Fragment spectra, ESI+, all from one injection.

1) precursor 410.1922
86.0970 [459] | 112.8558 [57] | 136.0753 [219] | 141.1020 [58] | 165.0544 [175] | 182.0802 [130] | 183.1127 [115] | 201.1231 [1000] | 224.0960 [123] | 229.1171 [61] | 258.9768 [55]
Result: [M+H]+ of C19H27N3O7; a weak lead is Asp-Ile-Tyr, CCC(C)C(NC(=O)C(N)CC(=O)O)C(=O)NC(Cc1ccc(O)cc1)C(=O)O or something close to it. Class: Polypeptides. Observed at 1.4 min.
Candidates for C19H27N3O7 [M+H]+, with the chance of each: 32% Asp-Ile-Tyr, CCC(C)C(NC(=O)C(N)CC(=O)O)C(=O)NC(Cc1ccc(O)cc1)C(=O)O | 8% Asp-Leu-Tyr, CC(C)CC(NC(=O)C(N)CC(=O)O)C(=O)NC(Cc1ccc(O)cc1)C(=O)O | 60% other
Annotated peaks: 201.1231: C9H17N2O3+ | 183.1127: C9H15N2O2+ | 165.0544: C9H9O3+ | 141.1020: C7H13N2O+ | 136.0753: C8H10NO+ | 86.0970: C5H12N+

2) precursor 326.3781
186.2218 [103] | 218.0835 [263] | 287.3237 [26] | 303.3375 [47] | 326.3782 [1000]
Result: Composition C22H48N+; not identified further. Observed at 5.5 min.

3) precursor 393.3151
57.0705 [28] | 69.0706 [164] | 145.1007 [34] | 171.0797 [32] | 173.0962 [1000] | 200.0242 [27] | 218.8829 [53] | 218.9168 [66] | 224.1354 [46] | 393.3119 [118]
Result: Likely formula C28H40O ([M+H]+, ion C28H41O+). Observed at 6.8 min.
Candidates for C28H40O [M+H]+, with the chance of each: 30% ergosta-4,6,8,22-tetraen-3-one, CC(C)C(C)C=CC(C)C1CCC2C3=C(CCC21C)C1(C)CCC(=O)C=C1C=C3 | 3% Cc1c2c(cc3c1CCC1(C)C3CCC1C(C)C=CC(C)C(C)C)CCC(=O)C2 (in silico) | 67% other
Annotated peaks: 393.3119: C28H41O+ precursor | 173.0962: C12H13O+ | 69.0706: C5H9+

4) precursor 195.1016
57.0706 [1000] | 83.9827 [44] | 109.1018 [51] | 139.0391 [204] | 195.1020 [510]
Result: Likely formula C11H14O3 ([M+H]+, ion C11H15O3+). Observed at 4.4 min.
Candidates for C11H14O3 [M+H]+, with the chance of each: 31% Isobutyl salicylate, CC(C)COC(=O)c1ccccc1O | 69% other
Annotated peaks: 195.1020: C11H15O3+ precursor | 139.0391: C7H7O3+ loss of C4H8 | 109.1018: C8H13+ loss of C3H2O3 | 57.0706: C4H9+ loss of C7H6O3

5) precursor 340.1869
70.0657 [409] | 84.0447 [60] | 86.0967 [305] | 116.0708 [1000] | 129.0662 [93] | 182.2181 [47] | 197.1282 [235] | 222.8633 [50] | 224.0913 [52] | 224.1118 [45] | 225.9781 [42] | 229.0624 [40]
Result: [M+H]+ of C16H25N3O5; a weak lead is CCC(C)C(NC(=O)C1CCC(=O)N1)C(=O)N1CCCC1C(=O)O or something close to it. Observed at 2.1 min.
Candidates for C16H25N3O5 [M+H]+, with the chance of each: 59% CCC(C)C(NC(=O)C1CCC(=O)N1)C(=O)N1CCCC1C(=O)O | 11% CC(C)CC(NC(=O)C1CCC(=O)N1)C(=O)N1CCCC1C(=O)O | 30% other
Annotated peaks: 224.0913: C11H14NO4+ loss of C5H12N2O | 197.1282: C10H17N2O2+ loss of C6H9NO3 | 129.0662: C5H9N2O2+ | 116.0708: C5H10NO2+ | 86.0967: C5H12N+ | 84.0447: C4H6NO+ | 70.0657: C4H8N+

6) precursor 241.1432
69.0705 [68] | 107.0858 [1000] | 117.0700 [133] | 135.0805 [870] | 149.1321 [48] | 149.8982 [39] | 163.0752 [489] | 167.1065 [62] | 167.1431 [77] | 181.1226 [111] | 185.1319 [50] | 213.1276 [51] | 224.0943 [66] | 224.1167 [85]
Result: Likely formula C13H20O4 ([M+H]+, ion C13H21O4+). Observed at 4.9 min.
Annotated peaks: 181.1226: C11H17O2+ loss of C2H4O2 | 167.1431: C11H19O+ loss of C2H2O3 | 167.1065: C10H15O2+ loss of C3H6O2 | 163.0752: C10H11O2+ loss of C3H10O2 | 149.1321: C11H17+ loss of C2H4O4 | 135.0805: C9H11O+ loss of C4H10O3 | 117.0700: C9H9+ loss of C4H12O4 | 107.0858: C8H11+ loss of C5H10O4 | 69.0705: C5H9+ loss of C8H12O4

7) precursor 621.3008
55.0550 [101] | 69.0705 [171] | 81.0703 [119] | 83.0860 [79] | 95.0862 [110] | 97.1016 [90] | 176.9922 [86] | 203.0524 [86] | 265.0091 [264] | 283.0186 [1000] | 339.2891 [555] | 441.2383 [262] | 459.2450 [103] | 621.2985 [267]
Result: Likely formula C27H51O12P ([M+Na]+, ion C27H51NaO12P+). Class: Glycerophospholipids. Observed at 8.2 min.
Annotated peaks: 621.2985: C27H51NaO12P+ precursor | 441.2383: C21H39NaO6P+ loss of C6H12O6 | 339.2891: C21H39O3+ | 283.0186: C6H13NaO9P+ | 265.0091: C6H11NaO8P+ | 203.0524: C6H12NaO6+ | 176.9922: C3H7NaO5P+ | 97.1016: C7H13+ | 95.0862: C7H11+ | 83.0860: C6H11+ | 81.0703: C6H9+ | 69.0705: C5H9+ | 55.0550: C4H7+

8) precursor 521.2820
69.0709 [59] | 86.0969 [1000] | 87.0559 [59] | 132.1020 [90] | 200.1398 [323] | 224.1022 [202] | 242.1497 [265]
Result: By mass alone: 132.1020 C6H14NO2+, 87.0559 C3H7N2O+, 86.0969 C5H12N+. Often a marker: 86.0969 (leucine or isoleucine immonium); isomers are possible. No confident formula. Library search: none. Observed at 2.1 min.

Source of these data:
The study covers: Botrytis cinerea, Bacillus subtilis
MS platform: Q Exactive HF
Study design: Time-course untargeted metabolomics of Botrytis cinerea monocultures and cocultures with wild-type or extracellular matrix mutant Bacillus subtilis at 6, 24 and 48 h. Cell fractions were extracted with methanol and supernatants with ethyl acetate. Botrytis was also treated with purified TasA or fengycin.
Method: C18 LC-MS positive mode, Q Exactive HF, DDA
Data set: Botrytis-Bacillus - Interaction
